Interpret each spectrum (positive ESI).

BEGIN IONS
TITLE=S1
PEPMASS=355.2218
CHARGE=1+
55.0544 11 C4H7+
69.0698 7 C5H9+
95.0853 8 C7H11+
97.1010 80 C7H13+
112.0754 7 C6H10NO+
114.0911 9 C6H12NO+
115.0864 10 C5H11N2O+
125.0958 52 C8H13O+
140.0703 20 C7H10NO2+
141.0655 17 C6H9N2O2+
142.0860 45 C7H12NO2+
152.1066 15 C9H14NO+
161.0917 11 C6H13N2O3+
167.1426 37 C11H19O+
170.1171 11 C9H16NO2+
187.0709 6 C7H11N2O4+
238.1796 17 C14H24NO2+
257.1127 13 C11H17N2O5+
266.1745 100 C15H24NO3+
267.1778 10
284.1849 19 C15H26NO4+
355.2239 8 C18H31N2O5+ precursor
END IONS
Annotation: Likely formula C18H30N2O5 ([M+H]+, ion C18H31N2O5+). Observed at 4.5 min.
Possible structures for C18H30N2O5 [M+H]+ (probability): CCC(C)C1OC(=O)C(C)NC(=O)CN(C)C(=O)C(C)(C)C(=O)C1C, p=0.20; not listed, p=0.80

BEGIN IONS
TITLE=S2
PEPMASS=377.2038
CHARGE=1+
81.0698 1 C6H9+
97.1010 1 C7H13+
120.0573 1
122.0210 1 C4H5NNaO2+
125.0958 1 C8H13O+
139.0387 1 C7H7O3+
145.1010 1 C11H13+
159.1166 1 C12H15+
163.0723 4 C8H12NaO2+
173.1317 1 C13H17+
177.0880 10 C9H14NaO2+
187.1477 1 C14H19+
191.1403 2 C11H20NaO+
207.0985 10 C10H16NaO3+
235.1297 4 C12H20NaO3+
239.1248 1 C11H20NaO4+
269.1351 2 C12H22NaO5+
283.1507 3 C13H24NaO5+
288.1565 7 C15H23NNaO3+
306.1669 7 C15H25NNaO4+
307.1703 1
314.0492 1
341.1741 1
342.0423 14
359.0401 3
359.1836 2
360.0533 6
377.2035 100 C18H30N2NaO5+ precursor
END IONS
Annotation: Tentative composition C18H30N2NaO5+. Another ion of the same compound would help confirm this. Observed at 4.5 min.

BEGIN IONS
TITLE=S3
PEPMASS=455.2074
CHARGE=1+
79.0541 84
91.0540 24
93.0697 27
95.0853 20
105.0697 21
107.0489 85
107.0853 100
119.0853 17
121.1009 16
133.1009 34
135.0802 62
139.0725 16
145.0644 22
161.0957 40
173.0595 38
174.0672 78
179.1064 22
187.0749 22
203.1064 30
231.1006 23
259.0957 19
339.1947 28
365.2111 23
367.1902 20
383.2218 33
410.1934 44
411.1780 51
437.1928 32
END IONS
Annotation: Small ions: 135.0802 C9H11O+, 133.1009 C10H13+, 119.0853 C9H11+, 107.0853 C8H11+, 107.0489 C7H7O+, 105.0697 C8H9+, 95.0853 C7H11+, 93.0697 C7H9+, 91.0540 C7H7+, 79.0541 C6H7+. Commonly read as 91.0540 (benzyl or tropylium), though other structures fit. No confident formula. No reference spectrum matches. Observed at 4.5 min.

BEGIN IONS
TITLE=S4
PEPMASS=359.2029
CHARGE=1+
58.0653 7 C3H8N+
177.0879 100 C7H9N6+
178.0919 4
207.0985 52
247.0597 5
257.0442 13
275.0545 7
283.1507 7 C11H19N6O3+
314.0475 10
342.0422 30
END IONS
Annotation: Tentative composition C14H27N6O5+. Observed at 4.5 min.
Possible structures for C14H28N6O6 [M+H-H2O]+ (probability): COCN(CO)c1nc(N(COC)COC)nc(N(COC)COC)n1, p=0.30; not listed, p=0.70

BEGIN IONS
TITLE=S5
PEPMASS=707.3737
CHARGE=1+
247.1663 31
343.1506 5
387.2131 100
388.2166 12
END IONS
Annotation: Candidate ion formulas, none certain: C39H56NaO10+ (94% of fragment height). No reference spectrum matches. Observed at 4.5 min.

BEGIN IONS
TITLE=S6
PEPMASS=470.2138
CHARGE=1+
69.0699 4 C5H9+
71.0491 3 C4H7O+
81.0698 5 C6H9+
83.0853 4 C6H11+
93.0697 3 C7H9+
95.0853 7 C7H11+
97.0646 4 C6H9O+
107.0854 4 C8H11+
109.0646 4 C7H9O+
109.1010 4 C8H13+
111.0802 7 C7H11O+
119.0855 3 C9H11+
121.1009 4
123.1166 5 C9H15+
133.1009 3 C10H13+
173.0960 3 C12H13O+
271.0595 4 C15H11O5+
272.0631 5
283.0570 3 C14H12NaO5+
325.1769 6 C19H26NaO3+
335.2188 14
351.1562 4 C20H24NaO4+
426.1873 26 C22H29NNaO6+
427.1924 4
451.2463 4
452.2015 4
453.2644 5
470.2117 100 C24H33NNaO7+ precursor
END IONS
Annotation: Tentative composition C24H33NNaO7+. Observed at 4.5 min.

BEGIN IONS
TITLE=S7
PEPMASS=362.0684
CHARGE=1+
109.1010 11
119.0853 11 C9H11+
121.1009 10
130.0649 50 C9H8N+
145.1008 15 C11H13+
147.1166 10
177.0882 15
185.0706 13
187.1478 16
188.0702 27 C11H10NO2+
205.0979 11
231.0652 10 C13H11O4+
246.0577 33 C13H12NO2S+
270.0771 23
271.0834 16 C15H13NO4+•
274.0523 64 C14H12NO3S+
285.0208 12 C15H9O4S+
302.0467 12 C15H12NO4S+
315.0521 16
316.0640 79 C16H14NO4S+
321.0620 9
326.0475 21 C17H12NO4S+
343.0455 34
343.1895 14
344.0592 85 C17H14NO5S+
345.0635 10
345.2069 9
362.0688 100 C17H16NO6S+ precursor
END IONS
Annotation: Likely formula C17H15NO6S ([M+H]+, ion C17H16NO6S+). A better scan would help confirm this. Observed at 4.5 min.

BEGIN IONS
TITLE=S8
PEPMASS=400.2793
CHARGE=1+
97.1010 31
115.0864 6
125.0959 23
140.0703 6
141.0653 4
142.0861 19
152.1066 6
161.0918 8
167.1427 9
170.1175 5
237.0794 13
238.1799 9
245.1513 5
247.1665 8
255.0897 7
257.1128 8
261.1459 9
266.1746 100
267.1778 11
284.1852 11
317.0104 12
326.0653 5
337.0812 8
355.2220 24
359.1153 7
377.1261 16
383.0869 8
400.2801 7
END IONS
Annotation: Precursor loses C2H7N to 355.2220. Small ions: 167.1427 C11H19O+, 161.0918 C6H13N2O3+, 152.1066 C9H14NO+, 142.0861 C7H12NO2+, 140.0703 C7H10NO2+, 125.0959 C8H13O+, 115.0864 C5H11N2O+, 97.1010 C7H13+. Candidate ion formulas, none certain: C20H38N3O5+ (63% of fragment height). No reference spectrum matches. Observed at 4.5 min.

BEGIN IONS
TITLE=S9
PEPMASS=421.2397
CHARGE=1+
177.0880 100 C7H9N6+
178.0921 4
179.1427 15 C12H19O+
207.0985 91 C8H11N6O+
208.1016 5
253.1400 6
283.1507 49
301.1614 6 C11H21N6O4+
329.1923 6 C13H25N6O4+
END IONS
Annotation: Likely COCOCN(COC)c1nc(N(COC)COC)nc(N(COC)COC)n1 (C16H32N6O7, [M+H]+). Likely class: Organonitrogen compounds. Observed at 4.5 min.
Possible structures for C16H32N6O7 [M+H]+ (probability): COCOCN(COC)c1nc(N(COC)COC)nc(N(COC)COC)n1, p=0.76; not listed, p=0.24

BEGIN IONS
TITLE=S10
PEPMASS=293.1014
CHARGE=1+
67.0542 5 C5H7+
81.0697 8 C6H9+
93.0697 5 C7H9+
95.0853 7 C7H11+
105.0697 4 C8H9+
107.0853 7 C8H11+
109.1009 5 C8H13+
119.0853 6 C9H11+
121.1009 4
123.0437 4 C7H7O2+
125.0958 4 C8H13O+
133.1009 5 C10H13+
145.1009 4 C11H13+
149.0958 4 C10H13O+
185.1319 4
201.0906 6 C13H13O2+
213.0905 5 C14H13O2+
229.0854 22 C14H13O3+
231.1010 4 C14H15O3+
239.0696 6 C15H11O3+
239.1791 4
257.0802 100 C15H13O4+
257.1886 5
258.0836 8
275.0909 33 C15H15O5+
275.2000 17
293.1019 5 C15H17O6+ precursor
END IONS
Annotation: Tentatively Altenuene, COc1cc(O)c2c(c1)C1=CC(O)C(O)CC1(C)OC2=O or a related isomer (C15H16O6, [M+H]+). Observed at 4.6 min.
Possible structures for C15H16O6 [M+H]+ (probability): Altenuene, COc1cc(O)c2c(c1)C1=CC(O)C(O)CC1(C)OC2=O, p=0.36; not listed, p=0.64

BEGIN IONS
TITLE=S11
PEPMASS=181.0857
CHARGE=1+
57.0701 5 C4H9+
79.0541 6 C6H7+
81.0697 4 C6H9+
83.0490 6 C5H7O+
93.0697 11 C7H9+
95.0490 32 C6H7O+
95.0853 4 C7H11+
97.0282 7 C5H5O2+
97.0646 3 C6H9O+
107.0489 5 C7H7O+
107.0853 8 C8H11+
115.0387 3 C5H7O3+
117.0695 3 C9H9+
120.0443 5
121.0645 13 C8H9O+
121.1009 8
124.0391 4
125.0230 4 C6H5O3+
134.0962 62
135.0803 16 C9H11O+
135.0997 11
135.1160 4
139.0387 35 C7H7O3+
139.0750 5 C8H11O2+
153.0907 6 C9H13O2+
157.0581 3
163.0750 17 C10H11O2+
181.0854 100 C10H13O3+ precursor
END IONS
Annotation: Likely formula C10H12O3 ([M+H]+, ion C10H13O3+). Observed at 4.4 min.

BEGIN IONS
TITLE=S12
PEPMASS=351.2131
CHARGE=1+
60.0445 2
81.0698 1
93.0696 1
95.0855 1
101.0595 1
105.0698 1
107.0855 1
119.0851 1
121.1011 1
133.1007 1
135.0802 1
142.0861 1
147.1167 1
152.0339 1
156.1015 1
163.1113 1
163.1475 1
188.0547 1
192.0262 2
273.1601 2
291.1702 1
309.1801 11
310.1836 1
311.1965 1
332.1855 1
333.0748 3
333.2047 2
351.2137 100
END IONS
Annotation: Tentative composition C18H32NaO5+. Observed at 4.5 min.

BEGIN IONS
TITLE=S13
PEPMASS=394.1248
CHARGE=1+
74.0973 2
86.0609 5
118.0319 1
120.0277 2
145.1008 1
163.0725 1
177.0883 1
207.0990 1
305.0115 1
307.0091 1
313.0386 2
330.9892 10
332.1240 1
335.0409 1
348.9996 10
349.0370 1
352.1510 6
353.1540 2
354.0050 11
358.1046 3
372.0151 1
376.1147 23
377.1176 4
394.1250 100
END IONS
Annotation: Precursor loses H2O to 376.1147, 2 H2O to 358.1046. No confident formula. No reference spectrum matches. Observed at 4.5 min.

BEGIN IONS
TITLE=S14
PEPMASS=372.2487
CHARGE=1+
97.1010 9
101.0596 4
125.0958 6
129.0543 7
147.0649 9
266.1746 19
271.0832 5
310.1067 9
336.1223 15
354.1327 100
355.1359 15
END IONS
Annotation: Tentative composition C18H34N3O5+. A better scan would help confirm this. Much of the strong signal is not assigned to this ion. Observed at 4.6 min.

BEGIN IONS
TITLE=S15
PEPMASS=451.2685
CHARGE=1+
81.0698 84 C6H9+
85.0646 47 C5H9O+
93.0697 85 C7H9+
95.0853 70 C7H11+
105.0697 59 C8H9+
107.0853 75 C8H11+
109.0646 32 C7H9O+
109.1010 52 C8H13+
111.0802 49 C7H11O+
119.0853 60 C9H11+
121.1009 61
123.1166 33 C9H15+
133.1010 54 C10H13+
135.0802 35 C9H11O+
135.1166 53 C10H15+
137.0959 38 C9H13O+
147.1166 40 C11H15+
159.1165 45 C12H15+
161.1321 70 C12H17+
171.1162 36 C13H15+
259.0601 35
283.1660 39
314.0465 44
408.1768 100
415.2454 70
419.2027 32
433.2554 34
434.1905 49
END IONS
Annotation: Likely formula C25H38O7 ([M+H]+, ion C25H39O7+). Observed at 4.5 min.

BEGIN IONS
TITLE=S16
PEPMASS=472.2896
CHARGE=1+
81.0697 15 C6H9+
84.0806 11 C5H10N+
95.0854 5 C7H11+
99.0439 5 C5H7O2+
101.0232 18 C4H5O3+
102.0912 12 C5H12NO+
115.0387 9 C5H7O3+
123.1166 44 C9H15+
145.0492 6 C6H9O4+
159.0649 21 C7H11O4+
176.0913 4 C7H14NO4+
201.1116 11 C10H17O4+
216.1226 100 C10H18NO4+
217.1259 7
243.0647 5 C14H11O4+
258.1695 84 C13H24NO4+
259.1729 6
472.2892 69 C24H42NO8+ precursor
END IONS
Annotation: Tentative composition C24H42NO8+. A better scan would help confirm this. Observed at 4.5 min.

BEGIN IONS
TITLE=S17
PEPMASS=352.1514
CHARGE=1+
81.0698 3 C6H9+
93.0697 2 C7H9+
95.0853 5 C7H11+
101.0595 3 C5H9O2+
105.0697 3 C8H9+
107.0854 3 C8H11+
109.1011 2 C8H13+
119.0851 2 C9H11+
121.1009 6
123.0802 4 C8H11O+
133.1009 2 C10H13+
135.0802 3 C9H11O+
147.1166 4 C11H15+
152.0339 3 C7H6NO3+
163.1114 4 C11H15O+
164.1512 2
165.1270 3 C11H17O+
188.0551 5
189.1635 3 C14H21+
192.0265 5 C7H7NNaO4+
259.0588 3
261.0963 3 C12H16NNaO4+•
309.1804 5
317.0805 2
331.1187 8
333.0279 6
334.1639 2
352.1504 100 C19H23NNaO4+ precursor
END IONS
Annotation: Likely formula C19H23NO4 ([M+Na]+, ion C19H23NNaO4+). Another ion of the same compound would help confirm this. Observed at 4.5 min.

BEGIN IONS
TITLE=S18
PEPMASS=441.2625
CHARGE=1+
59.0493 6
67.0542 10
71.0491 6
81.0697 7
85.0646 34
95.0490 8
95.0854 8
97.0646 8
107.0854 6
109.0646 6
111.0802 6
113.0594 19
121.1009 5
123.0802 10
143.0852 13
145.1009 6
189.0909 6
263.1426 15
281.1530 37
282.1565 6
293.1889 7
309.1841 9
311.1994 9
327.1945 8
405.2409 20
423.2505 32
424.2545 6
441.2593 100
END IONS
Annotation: Precursor loses 2 H2O to 405.2409. Small ions: 145.1009 C11H13+, 143.0852 C11H11+, 123.0802 C8H11O+, 113.0594 C6H9O2+, 111.0802 C7H11O+, 109.0646 C7H9O+, 107.0854 C8H11+, 97.0646 C6H9O+, 95.0854 C7H11+, 95.0490 C6H7O+, 85.0646 C5H9O+, 81.0697 C6H9+, 71.0491 C4H7O+, 67.0542 C5H7+, 59.0493 C3H7O+. No confident formula. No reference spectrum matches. Observed at 4.5 min.

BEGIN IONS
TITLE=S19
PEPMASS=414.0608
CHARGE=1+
58.0661 5
102.0548 4 C4H8NO2+
152.0340 4 C7H6NO3+
159.1166 3 C12H15+
170.0444 4 C7H8NO4+
171.1167 3 C13H15+
188.0551 6 C7H10NO5+
227.1791 4
251.1792 3
256.0423 3
259.1298 3
267.1737 3
282.0215 4 C15H8NO3S+
284.0366 3 C15H10NO3S+
286.0524 5 C15H12NO3S+
299.0239 9 C15H9NO4S+•
312.0313 5 C16H10NO4S+
312.1694 3
314.0473 48 C16H12NO4S+
330.0422 10 C16H12NO5S+
352.1500 3
358.0371 7 C17H12NO6S+
369.0531 6
386.2321 3
387.0633 4
396.1750 3
396.2160 3
414.0607 100 C18H17NNaO7S+ precursor
END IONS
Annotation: Likely formula C18H17NO7S ([M+Na]+, ion C18H17NNaO7S+). Another ion of the same compound would help confirm this. Observed at 4.5 min.

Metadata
Source: Alternaria
Mass spectrometer: Q Exactive
Material: fungal culture extract
Method: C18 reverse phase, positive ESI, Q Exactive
Extract: ethyl acetate
Time: 3 weeks
Study: Chemical and Genetic Fungal Diversity
